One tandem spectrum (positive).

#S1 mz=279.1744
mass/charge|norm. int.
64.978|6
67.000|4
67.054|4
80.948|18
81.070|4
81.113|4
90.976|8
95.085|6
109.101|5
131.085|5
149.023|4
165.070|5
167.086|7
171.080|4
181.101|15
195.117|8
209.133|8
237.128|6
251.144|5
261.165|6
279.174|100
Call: Best ion formula, uncertain: C20H23O+. RT = 7.0 min.
Peak assignments: 67.054: C5H7+ | 81.070: C6H9+ | 95.085: C7H11+ | 109.101: C8H13+ | 131.085: C10H11+ | 165.070: C13H9+ | 167.086: C13H11+ | 171.080: C12H11O+ | 181.101: C14H13+ (loss of C6H10O) | 195.117: C15H15+ (loss of C5H8O) | 209.133: C16H17+ (loss of C4H6O) | 237.128: C17H17O+ (loss of C3H6) | 251.144: C18H19O+ (loss of C2H4) | 261.165: C20H21+ (loss of H2O) | 279.174: C20H23O+ (precursor)

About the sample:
Source given for the study: environmental samples
Instrument: Q Exactive
Sample metadata: method: C18 reversed-phase, positive mode, Q Exactive DDA; material: soil
Dataset: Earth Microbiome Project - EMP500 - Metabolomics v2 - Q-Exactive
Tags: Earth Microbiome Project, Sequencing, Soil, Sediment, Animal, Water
